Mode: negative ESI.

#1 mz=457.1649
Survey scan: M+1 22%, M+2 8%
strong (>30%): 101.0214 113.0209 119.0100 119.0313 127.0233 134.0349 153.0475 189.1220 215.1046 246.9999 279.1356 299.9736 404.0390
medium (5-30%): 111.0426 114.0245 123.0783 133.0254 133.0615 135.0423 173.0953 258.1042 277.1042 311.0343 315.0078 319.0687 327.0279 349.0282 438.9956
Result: Neutral losses: C6H12O6 to 277.1042, C12H20O10 to 133.0615. It comes off at 531 s. CE 34.

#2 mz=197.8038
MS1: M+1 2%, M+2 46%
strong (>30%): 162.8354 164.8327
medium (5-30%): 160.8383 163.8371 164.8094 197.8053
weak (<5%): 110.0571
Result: Likely inorganic or metal-containing ion. Confidence 0.80. It comes off at 522 s. CE 13.

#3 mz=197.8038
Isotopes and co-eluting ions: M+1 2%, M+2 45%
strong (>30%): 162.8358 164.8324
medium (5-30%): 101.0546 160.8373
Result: Likely inorganic or metal-containing ion. Confidence 0.80. It comes off at 536 s. CE 13.

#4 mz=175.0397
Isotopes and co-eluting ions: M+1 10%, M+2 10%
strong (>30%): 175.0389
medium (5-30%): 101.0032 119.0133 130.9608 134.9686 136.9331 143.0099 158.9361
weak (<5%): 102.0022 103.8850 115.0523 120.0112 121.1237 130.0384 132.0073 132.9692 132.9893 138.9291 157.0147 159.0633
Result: Best ion formula, uncertain: C10H7O3-. This scan alone may not settle the call. It comes off at 505 s. CE 12.

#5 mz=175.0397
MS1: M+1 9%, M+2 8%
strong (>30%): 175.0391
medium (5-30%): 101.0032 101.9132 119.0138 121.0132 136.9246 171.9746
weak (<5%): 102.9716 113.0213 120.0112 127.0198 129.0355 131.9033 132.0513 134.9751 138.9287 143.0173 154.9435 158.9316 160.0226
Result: Best ion formula, uncertain: C10H7O3-. This scan alone may not settle the call. It comes off at 544 s. CE 12.

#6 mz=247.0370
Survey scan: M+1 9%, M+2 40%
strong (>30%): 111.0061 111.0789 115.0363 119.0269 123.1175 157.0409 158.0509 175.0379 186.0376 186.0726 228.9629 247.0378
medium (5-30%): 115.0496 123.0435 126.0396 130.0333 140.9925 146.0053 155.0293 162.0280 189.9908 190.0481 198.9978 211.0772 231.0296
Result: Fragments with one fitting formula: 115.0496 C4H7N2O2-. It comes off at 535 s. CE 17.3.

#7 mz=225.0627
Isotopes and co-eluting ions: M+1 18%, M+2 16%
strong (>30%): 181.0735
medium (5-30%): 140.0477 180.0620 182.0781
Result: Neutral losses: CO2 to 181.0735. Tentative formulas, best first: C6H14N2O5P-, score 0.11. It comes off at 511 s. CE 16.

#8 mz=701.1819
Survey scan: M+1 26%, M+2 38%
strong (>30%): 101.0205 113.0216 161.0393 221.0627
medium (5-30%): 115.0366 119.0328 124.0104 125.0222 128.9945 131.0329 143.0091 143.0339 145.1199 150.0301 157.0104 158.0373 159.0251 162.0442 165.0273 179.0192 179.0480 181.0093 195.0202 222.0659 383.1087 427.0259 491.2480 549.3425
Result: Unassigned. It comes off at 511 s. CE 54.

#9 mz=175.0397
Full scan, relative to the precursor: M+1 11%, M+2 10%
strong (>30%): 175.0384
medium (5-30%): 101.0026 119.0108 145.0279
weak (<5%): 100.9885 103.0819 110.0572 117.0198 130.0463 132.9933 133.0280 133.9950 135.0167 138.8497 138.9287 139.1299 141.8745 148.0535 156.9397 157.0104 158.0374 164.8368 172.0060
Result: Best ion formula, uncertain: C10H7O3-. This scan alone may not settle the call. It comes off at 515 s. CE 12.

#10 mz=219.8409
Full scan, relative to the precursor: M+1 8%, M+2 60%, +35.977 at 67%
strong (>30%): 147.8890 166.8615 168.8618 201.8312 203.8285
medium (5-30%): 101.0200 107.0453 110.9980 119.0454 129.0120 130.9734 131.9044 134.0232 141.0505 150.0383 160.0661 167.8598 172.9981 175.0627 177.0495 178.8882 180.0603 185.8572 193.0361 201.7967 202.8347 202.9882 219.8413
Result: Likely inorganic or metal-containing ion. Confidence 0.80. It comes off at 527 s. CE 15.

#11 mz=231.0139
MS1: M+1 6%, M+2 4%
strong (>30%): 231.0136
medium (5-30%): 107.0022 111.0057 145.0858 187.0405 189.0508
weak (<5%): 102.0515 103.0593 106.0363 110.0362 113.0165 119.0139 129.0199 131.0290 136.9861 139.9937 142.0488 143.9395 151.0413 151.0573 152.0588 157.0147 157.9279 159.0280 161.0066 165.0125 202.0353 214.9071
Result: Neutral losses: C2H2O3 to 157.0147, SO3 to 151.0573. It comes off at 521 s. CE 16.

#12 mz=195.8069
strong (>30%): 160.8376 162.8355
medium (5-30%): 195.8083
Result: Likely inorganic or metal-containing ion. Confidence 0.80. It comes off at 545 s. CE 13.2.

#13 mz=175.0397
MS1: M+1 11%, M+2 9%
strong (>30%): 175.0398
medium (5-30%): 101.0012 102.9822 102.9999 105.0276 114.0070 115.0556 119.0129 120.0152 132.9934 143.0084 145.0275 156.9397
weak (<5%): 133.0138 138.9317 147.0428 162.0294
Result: Best ion formula, uncertain: C10H7O3-. This scan alone may not settle the call. It comes off at 535 s. CE 12.

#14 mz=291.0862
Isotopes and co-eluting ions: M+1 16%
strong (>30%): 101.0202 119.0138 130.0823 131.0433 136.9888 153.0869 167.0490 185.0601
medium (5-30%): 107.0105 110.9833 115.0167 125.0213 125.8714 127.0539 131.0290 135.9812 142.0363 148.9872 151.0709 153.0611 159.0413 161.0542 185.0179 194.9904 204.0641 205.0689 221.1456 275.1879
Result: Best ion formula, uncertain: C15H15O6-. Some main peaks are unassigned, so the spectrum may be mixed. It comes off at 520 s. CE 21.

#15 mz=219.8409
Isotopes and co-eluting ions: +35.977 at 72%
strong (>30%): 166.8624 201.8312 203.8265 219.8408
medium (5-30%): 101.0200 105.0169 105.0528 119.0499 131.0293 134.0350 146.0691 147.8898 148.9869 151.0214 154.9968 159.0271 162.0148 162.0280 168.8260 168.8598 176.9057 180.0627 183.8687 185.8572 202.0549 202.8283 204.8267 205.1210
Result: Likely inorganic or metal-containing ion. This scan alone may not settle the call. Confidence 0.78. It comes off at 537 s. CE 15.

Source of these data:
Organism: Homo sapiens
Acquired on: Agilent 6550 QTOF
Material: follicular fluid
Method: HILIC negative mode
Clinical group: unexplained infertility
Run details: sample source: Follicular fluid; fertility status: UI
Project: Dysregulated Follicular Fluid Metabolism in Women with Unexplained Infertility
